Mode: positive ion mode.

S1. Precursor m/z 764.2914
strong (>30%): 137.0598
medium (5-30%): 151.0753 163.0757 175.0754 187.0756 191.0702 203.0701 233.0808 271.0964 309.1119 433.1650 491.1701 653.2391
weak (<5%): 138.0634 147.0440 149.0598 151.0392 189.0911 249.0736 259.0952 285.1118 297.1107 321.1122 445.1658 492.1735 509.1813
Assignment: Tentatively COc1cc(CC2COC(=O)C2(O)Cc2cc(OC)c(O)c(-c3cc(CC4COC(=O)C4(O)Cc4ccc(O)c(OC)c4)cc(OC)c3O)c2)ccc1O or a related isomer (C40H42O14, [M+NH4]+). Likely class: Furanoid lignans. RT 3.1 min.
Peak assignments: 653.2391: C38H37O10+ | 509.1813: C28H29O9+ | 491.1701: C28H27O8+ | 433.1650: C26H25O6+ | 309.1119: C19H17O4+ | 271.0964: C16H15O4+ | 233.0808: C13H13O4+ | 203.0701: C12H11O3+ | 191.0702: C11H11O3+ | 187.0756: C12H11O2+ | 175.0754: C11H11O2+ | 163.0757: C10H11O2+ | 151.0753: C9H11O2+ | 137.0598: C8H9O2+

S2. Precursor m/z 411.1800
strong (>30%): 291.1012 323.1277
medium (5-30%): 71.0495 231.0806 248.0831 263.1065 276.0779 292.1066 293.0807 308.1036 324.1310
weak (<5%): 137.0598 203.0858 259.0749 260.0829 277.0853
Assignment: Likely formula C24H26O6 ([M+H]+, ion C24H27O6+). RT 3.1 min.
Peak assignments: 323.1277: C20H19O4+ (C4H8O2 lost) | 293.0807: C18H13O4+ | 291.1012: C19H15O3+ | 277.0853: C18H13O3+ | 263.1065: C18H15O2+ | 231.0806: C17H11O+ | 203.0858: C16H11+ | 137.0598: C8H9O2+ | 71.0495: C4H7O+

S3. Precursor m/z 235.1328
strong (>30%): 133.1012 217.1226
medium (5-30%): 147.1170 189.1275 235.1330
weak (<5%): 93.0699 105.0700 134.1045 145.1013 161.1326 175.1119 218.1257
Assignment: Likely formula C14H18O3 ([M+H]+, ion C14H19O3+). This scan alone may not settle the call. RT 3.1 min.
Peak assignments: 235.1330: C14H19O3+ (precursor) | 217.1226: C14H17O2+ (H2O lost) | 189.1275: C13H17O+ (CH2O2 lost) | 175.1119: C12H15O+ (C2H4O2 lost) | 105.0700: C8H9+

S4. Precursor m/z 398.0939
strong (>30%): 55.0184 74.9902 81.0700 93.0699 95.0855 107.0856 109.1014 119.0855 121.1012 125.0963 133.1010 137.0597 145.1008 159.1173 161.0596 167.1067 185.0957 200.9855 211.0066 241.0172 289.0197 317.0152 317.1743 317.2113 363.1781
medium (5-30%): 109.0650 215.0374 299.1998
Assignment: By mass alone: 125.0963 C8H13O+, 119.0855 C9H11+, 109.1014 C8H13+, 109.0650 C7H9O+, 107.0856 C8H11+, 95.0855 C7H11+, 93.0699 C7H9+, 81.0700 C6H9+, 55.0184 C3H3O+. Ranked ion formulas (unconfirmed): C14H24NO8S2+ (87% of fragment height). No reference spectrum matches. RT 3.2 min.

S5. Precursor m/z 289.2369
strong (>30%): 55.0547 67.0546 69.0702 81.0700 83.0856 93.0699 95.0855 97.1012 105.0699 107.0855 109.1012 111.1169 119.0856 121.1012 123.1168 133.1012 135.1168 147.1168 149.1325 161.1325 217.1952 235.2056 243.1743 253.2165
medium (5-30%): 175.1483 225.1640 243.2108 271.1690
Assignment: Likely formula C16H32O4 ([M+H]+, ion C16H33O4+). Likely class: Fatty Acyls. RT 3.2 min.
Structure candidates for C16H32O4 [M+H]+, most likely first: 10,16-dihydroxyhexadecanoic acid, O=C(O)CCCCCCCCC(O)CCCCCCO (0.13) | 9,16-dihydroxy-palmitic acid, O=C(O)CCCCCCCC(O)CCCCCCCO (0.05) | 11,16-dihydroxyhexadecanoic acid, O=C(O)CCCCCCCCCC(O)CCCCCO (0.03) | not listed (0.79)
Peak assignments: 253.2165: C16H29O2+ (2 H2O lost) | 235.2056: C16H27O+ (3 H2O lost) | 217.1952: C16H25+ (H8O4 lost) | 175.1483: C13H19+ | 149.1325: C11H17+ | 135.1168: C10H15+ | 123.1168: C9H15+ | 119.0856: C9H11+ | 111.1169: C8H15+ | 109.1012: C8H13+ | 107.0855: C8H11+ | 105.0699: C8H9+ | 97.1012: C7H13+ | 95.0855: C7H11+ | 93.0699: C7H9+ | 83.0856: C6H11+ | 81.0700: C6H9+ | 69.0702: C5H9+ | 67.0546: C5H7+ | 55.0547: C4H7+

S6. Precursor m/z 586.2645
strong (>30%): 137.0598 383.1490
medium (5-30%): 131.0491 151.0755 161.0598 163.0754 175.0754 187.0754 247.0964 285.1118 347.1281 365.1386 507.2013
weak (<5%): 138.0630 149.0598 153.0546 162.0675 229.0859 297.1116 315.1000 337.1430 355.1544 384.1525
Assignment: Best ion formula, uncertain: C31H40NO10+. Another ion of the same compound would help confirm this. RT 3.2 min.
Peak assignments: 507.2013: C29H31O8+ (C2H9NO2 lost) | 383.1490: C22H23O6+ | 365.1386: C22H21O5+ | 347.1281: C22H19O4+ | 337.1430: C21H21O4+ | 285.1118: C17H17O4+ | 247.0964: C14H15O4+ | 187.0754: C12H11O2+ | 175.0754: C11H11O2+ | 163.0754: C10H11O2+ | 161.0598: C10H9O2+ | 151.0755: C9H11O2+ | 137.0598: C8H9O2+ | 131.0491: C9H7O+

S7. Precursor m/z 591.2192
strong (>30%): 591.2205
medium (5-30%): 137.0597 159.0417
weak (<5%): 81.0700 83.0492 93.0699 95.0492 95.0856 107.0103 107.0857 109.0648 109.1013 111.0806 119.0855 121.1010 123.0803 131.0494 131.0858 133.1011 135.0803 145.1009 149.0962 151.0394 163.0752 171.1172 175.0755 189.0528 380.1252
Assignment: Best ion formula, uncertain: C31H36NaO10+. RT 3.2 min.
Peak assignments: 591.2205: C31H36NaO10+ (precursor) | 189.0528: C9H10NaO3+ | 175.0755: C11H11O2+ | 171.1172: C13H15+ | 163.0752: C10H11O2+ | 159.0417: C8H8NaO2+ | 151.0394: C8H7O3+ | 149.0962: C10H13O+ | 137.0597: C8H9O2+ | 135.0803: C9H11O+ | 131.0494: C9H7O+ | 123.0803: C8H11O+ | 119.0855: C9H11+ | 111.0806: C7H11O+ | 109.1013: C8H13+ | 109.0648: C7H9O+ | 107.0857: C8H11+ | 107.0103: C4H4NaO2+ | 95.0856: C7H11+ | 95.0492: C6H7O+ | 93.0699: C7H9+ | 83.0492: C5H7O+ | 81.0700: C6H9+

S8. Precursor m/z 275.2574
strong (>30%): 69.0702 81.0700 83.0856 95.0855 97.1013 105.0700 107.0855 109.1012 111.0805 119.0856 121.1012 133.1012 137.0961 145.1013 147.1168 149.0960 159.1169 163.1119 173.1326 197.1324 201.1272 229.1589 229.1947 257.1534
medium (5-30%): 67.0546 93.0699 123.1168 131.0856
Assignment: Best ion formula, uncertain: C16H35O3+. Another ion of the same compound would help confirm this. RT 3.3 min.

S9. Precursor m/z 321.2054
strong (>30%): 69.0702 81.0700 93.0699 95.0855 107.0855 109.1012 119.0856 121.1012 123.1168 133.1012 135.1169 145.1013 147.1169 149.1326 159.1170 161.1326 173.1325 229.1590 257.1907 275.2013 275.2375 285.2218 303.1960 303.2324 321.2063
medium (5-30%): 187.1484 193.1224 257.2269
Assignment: Composition C19H29O4+; not identified further. RT 3.3 min.
Peak assignments: 321.2063: C19H29O4+ (precursor) | 303.1960: C19H27O3+ (H2O lost) | 275.2013: C18H27O2+ (CH2O2 lost) | 257.1907: C18H25O+ (CH2O2 + H2O lost) | 229.1590: C16H21O+ (C3H8O3 lost) | 193.1224: C12H17O2+ | 187.1484: C14H19+ | 173.1325: C13H17+ | 161.1326: C12H17+ | 149.1326: C11H17+ | 135.1169: C10H15+ | 123.1168: C9H15+ | 119.0856: C9H11+ | 109.1012: C8H13+ | 107.0855: C8H11+ | 95.0855: C7H11+ | 93.0699: C7H9+ | 81.0700: C6H9+ | 69.0702: C5H9+

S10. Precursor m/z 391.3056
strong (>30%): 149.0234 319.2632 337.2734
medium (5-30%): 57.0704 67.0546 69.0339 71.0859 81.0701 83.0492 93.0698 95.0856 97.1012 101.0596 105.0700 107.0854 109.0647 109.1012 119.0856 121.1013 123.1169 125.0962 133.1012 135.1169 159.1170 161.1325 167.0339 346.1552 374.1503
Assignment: Likely formula C21H42O6 ([M+H]+, ion C21H43O6+). RT 3.3 min.
Peak assignments: 337.2734: C21H37O3+ (3 H2O lost) | 319.2632: C21H35O2+ (H8O4 lost) | 161.1325: C12H17+ | 135.1169: C10H15+ | 125.0962: C8H13O+ | 123.1169: C9H15+ | 119.0856: C9H11+ | 109.1012: C8H13+ | 109.0647: C7H9O+ | 107.0854: C8H11+ | 105.0700: C8H9+ | 101.0596: C5H9O2+ | 97.1012: C7H13+ | 95.0856: C7H11+ | 93.0698: C7H9+ | 83.0492: C5H7O+ | 81.0701: C6H9+ | 71.0859: C5H11+ | 69.0339: C4H5O+ | 67.0546: C5H7+ | 57.0704: C4H9+

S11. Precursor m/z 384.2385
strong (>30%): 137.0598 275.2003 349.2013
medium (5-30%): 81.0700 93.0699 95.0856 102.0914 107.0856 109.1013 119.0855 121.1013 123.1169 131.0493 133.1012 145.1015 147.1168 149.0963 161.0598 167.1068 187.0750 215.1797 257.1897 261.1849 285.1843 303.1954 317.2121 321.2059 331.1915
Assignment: Likely formula C20H30O6 ([M+NH4]+, ion C20H34NO6+). This scan alone may not settle the call. RT 3.3 min.
Peak assignments: 349.2013: C20H29O5+ (H2O + NH3 lost) | 331.1915: C20H27O4+ (2 H2O + NH3 lost) | 321.2059: C19H29O4+ (CH5NO2 lost) | 303.1954: C19H27O3+ (CH7NO3 lost) | 285.1843: C19H25O2+ (CH9NO4 lost) | 275.2003: C18H27O2+ | 261.1849: C17H25O2+ | 257.1897: C18H25O+ | 215.1797: C16H23+ | 187.0750: C12H11O2+ | 167.1068: C10H15O2+ | 161.0598: C10H9O2+ | 149.0963: C10H13O+ | 137.0598: C8H9O2+ | 131.0493: C9H7O+ | 123.1169: C9H15+ | 119.0855: C9H11+ | 109.1013: C8H13+ | 107.0856: C8H11+ | 95.0856: C7H11+ | 93.0699: C7H9+ | 81.0700: C6H9+

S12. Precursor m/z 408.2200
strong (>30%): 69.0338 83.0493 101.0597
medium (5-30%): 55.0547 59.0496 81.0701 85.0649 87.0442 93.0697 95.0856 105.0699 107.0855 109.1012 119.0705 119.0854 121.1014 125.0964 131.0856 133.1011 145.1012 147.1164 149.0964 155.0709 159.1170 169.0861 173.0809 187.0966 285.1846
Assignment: Likely formula C18H30O9 ([M+NH4]+, ion C18H34NO9+). This scan alone may not settle the call. RT 3.3 min.
Peak assignments: 187.0966: C9H15O4+ | 173.0809: C8H13O4+ | 169.0861: C9H13O3+ | 155.0709: C8H11O3+ | 149.0964: C10H13O+ | 125.0964: C8H13O+ | 119.0854: C9H11+ | 119.0705: C5H11O3+ | 109.1012: C8H13+ | 107.0855: C8H11+ | 105.0699: C8H9+ | 101.0597: C5H9O2+ | 95.0856: C7H11+ | 93.0697: C7H9+ | 87.0442: C4H7O2+ | 85.0649: C5H9O+ | 83.0493: C5H7O+ | 81.0701: C6H9+ | 69.0338: C4H5O+ | 59.0496: C3H7O+ | 55.0547: C4H7+

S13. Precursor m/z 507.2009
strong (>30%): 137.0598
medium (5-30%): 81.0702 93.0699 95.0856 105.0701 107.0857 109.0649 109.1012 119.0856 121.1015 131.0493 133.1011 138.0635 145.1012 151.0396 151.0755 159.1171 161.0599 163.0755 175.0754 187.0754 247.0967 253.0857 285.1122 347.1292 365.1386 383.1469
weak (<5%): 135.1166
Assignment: Best ion formula, uncertain: C29H31O8+. RT 3.3 min.
Peak assignments: 365.1386: C22H21O5+ | 347.1292: C22H19O4+ | 285.1122: C17H17O4+ | 253.0857: C16H13O3+ | 247.0967: C14H15O4+ | 187.0754: C12H11O2+ | 175.0754: C11H11O2+ | 163.0755: C10H11O2+ | 161.0599: C10H9O2+ | 151.0755: C9H11O2+ | 151.0396: C8H7O3+ | 137.0598: C8H9O2+ | 135.1166: C10H15+ | 131.0493: C9H7O+ | 119.0856: C9H11+ | 109.1012: C8H13+ | 109.0649: C7H9O+ | 107.0857: C8H11+ | 105.0701: C8H9+ | 95.0856: C7H11+ | 93.0699: C7H9+ | 81.0702: C6H9+

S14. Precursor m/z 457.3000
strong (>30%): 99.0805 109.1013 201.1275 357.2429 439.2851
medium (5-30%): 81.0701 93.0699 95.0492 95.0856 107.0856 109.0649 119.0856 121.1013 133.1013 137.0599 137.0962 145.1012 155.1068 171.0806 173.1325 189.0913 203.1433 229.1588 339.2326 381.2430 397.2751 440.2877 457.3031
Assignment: By mass alone: 173.1325 C13H17+, 155.1068 C9H15O2+, 137.0962 C9H13O+, 119.0856 C9H11+, 109.1013 C8H13+, 109.0649 C7H9O+, 107.0856 C8H11+, 99.0805 C6H11O+, 95.0856 C7H11+, 95.0492 C6H7O+, 93.0699 C7H9+, 81.0701 C6H9+. No formula scored well. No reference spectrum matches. RT 3.4 min.

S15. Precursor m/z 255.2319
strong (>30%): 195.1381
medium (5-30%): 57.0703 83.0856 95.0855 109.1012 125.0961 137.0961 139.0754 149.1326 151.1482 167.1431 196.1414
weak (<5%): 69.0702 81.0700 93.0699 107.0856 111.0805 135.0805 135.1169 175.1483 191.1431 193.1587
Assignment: Composition C16H31O2+; not identified further. This scan alone may not settle the call. Some main peaks are unassigned, so the spectrum may be mixed. RT 3.4 min.

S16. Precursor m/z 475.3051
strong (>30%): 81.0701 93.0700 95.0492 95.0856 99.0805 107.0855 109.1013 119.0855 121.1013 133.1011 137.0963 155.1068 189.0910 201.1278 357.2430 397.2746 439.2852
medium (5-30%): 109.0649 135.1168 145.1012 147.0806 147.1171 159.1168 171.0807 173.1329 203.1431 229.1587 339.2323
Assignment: Likely formula C28H42O6 ([M+H]+, ion C28H43O6+). RT 3.4 min.
Structure candidates for C28H42O6 [M+H]+, most likely first: Ambruticin, CCC1OC(C(C)=CC(C)C=CC2C(C)C2C=CC2OC(CC(=O)O)CC(O)C2O)CC=C1C (0.25) | not listed (0.75)
Peak assignments: 439.2852: C28H39O4+ (2 H2O lost) | 397.2746: C26H37O3+ (C2H6O3 lost) | 357.2430: C23H33O3+ | 339.2323: C23H31O2+ | 229.1587: C16H21O+ | 203.1431: C14H19O+ | 201.1278: C14H17O+ | 189.0910: C12H13O2+ | 173.1329: C13H17+ | 171.0807: C12H11O+ | 155.1068: C9H15O2+ | 147.0806: C10H11O+ | 137.0963: C9H13O+ | 135.1168: C10H15+ | 119.0855: C9H11+ | 109.1013: C8H13+ | 109.0649: C7H9O+ | 107.0855: C8H11+ | 99.0805: C6H11O+ | 95.0856: C7H11+ | 95.0492: C6H7O+ | 93.0700: C7H9+ | 81.0701: C6H9+

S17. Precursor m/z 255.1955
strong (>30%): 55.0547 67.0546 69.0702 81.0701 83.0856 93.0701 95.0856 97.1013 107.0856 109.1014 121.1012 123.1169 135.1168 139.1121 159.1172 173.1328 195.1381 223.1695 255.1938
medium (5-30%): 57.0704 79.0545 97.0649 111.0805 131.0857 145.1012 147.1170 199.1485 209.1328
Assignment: Tentatively 14-methoxy-14-oxotetradecanoic acid, COC(=O)CCCCCCCCCCCCC(=O)O or a related isomer (C15H28O4, [M+H-H2O]+). RT 3.5 min.
Structure candidates for C15H28O4 [M+H-H2O]+, most likely first: 14-methoxy-14-oxotetradecanoic acid, COC(=O)CCCCCCCCCCCCC(=O)O (0.24) | not listed (0.76)
Peak assignments: 255.1938: C15H27O3+ (precursor) | 223.1695: C14H23O2+ (CH4O lost) | 195.1381: C12H19O2+ (C3H8O lost) | 173.1328: C13H17+ (C2H10O3 lost) | 139.1121: C9H15O+ | 135.1168: C10H15+ | 123.1169: C9H15+ | 111.0805: C7H11O+ | 109.1014: C8H13+ | 107.0856: C8H11+ | 97.1013: C7H13+ | 97.0649: C6H9O+ | 95.0856: C7H11+ | 93.0701: C7H9+ | 83.0856: C6H11+ | 81.0701: C6H9+ | 79.0545: C6H7+ | 69.0702: C5H9+ | 67.0546: C5H7+ | 57.0704: C4H9+ | 55.0547: C4H7+

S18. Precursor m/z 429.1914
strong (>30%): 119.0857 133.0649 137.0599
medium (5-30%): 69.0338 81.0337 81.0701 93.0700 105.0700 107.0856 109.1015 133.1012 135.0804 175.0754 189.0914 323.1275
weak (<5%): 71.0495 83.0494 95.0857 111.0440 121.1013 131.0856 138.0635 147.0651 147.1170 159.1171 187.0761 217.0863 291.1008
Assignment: Best ion formula, uncertain: C24H29O7+. RT 3.5 min.
Peak assignments: 323.1275: C20H19O4+ | 217.0863: C13H13O3+ | 189.0914: C12H13O2+ | 175.0754: C11H11O2+ | 137.0599: C8H9O2+ | 135.0804: C9H11O+ | 133.0649: C9H9O+ | 119.0857: C9H11+ | 109.1015: C8H13+ | 107.0856: C8H11+ | 105.0700: C8H9+ | 95.0857: C7H11+ | 93.0700: C7H9+ | 81.0701: C6H9+ | 81.0337: C5H5O+ | 69.0338: C4H5O+

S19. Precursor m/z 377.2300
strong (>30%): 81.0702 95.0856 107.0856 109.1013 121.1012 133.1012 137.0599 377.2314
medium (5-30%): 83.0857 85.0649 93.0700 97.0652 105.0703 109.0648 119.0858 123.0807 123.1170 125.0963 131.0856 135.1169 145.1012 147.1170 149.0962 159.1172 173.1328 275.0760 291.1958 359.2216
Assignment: Best ion formula, uncertain: C20H34NaO5+. RT 3.5 min.
Peak assignments: 377.2314: C20H34NaO5+ (precursor) | 291.1958: C18H27O3+ (C2H7NaO2 lost) | 173.1328: C13H17+ | 149.0962: C10H13O+ | 137.0599: C8H9O2+ | 135.1169: C10H15+ | 125.0963: C8H13O+ | 123.1170: C9H15+ | 123.0807: C8H11O+ | 119.0858: C9H11+ | 109.1013: C8H13+ | 109.0648: C7H9O+ | 107.0856: C8H11+ | 105.0703: C8H9+ | 97.0652: C6H9O+ | 95.0856: C7H11+ | 93.0700: C7H9+ | 85.0649: C5H9O+ | 83.0857: C6H11+ | 81.0702: C6H9+

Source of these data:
Source given for the study: environmental samples
MS platform: Q Exactive
Preparation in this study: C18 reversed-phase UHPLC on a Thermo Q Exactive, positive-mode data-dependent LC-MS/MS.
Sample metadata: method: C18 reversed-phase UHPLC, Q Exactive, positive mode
Data set: EMP 500 Metabolomics
MassIVE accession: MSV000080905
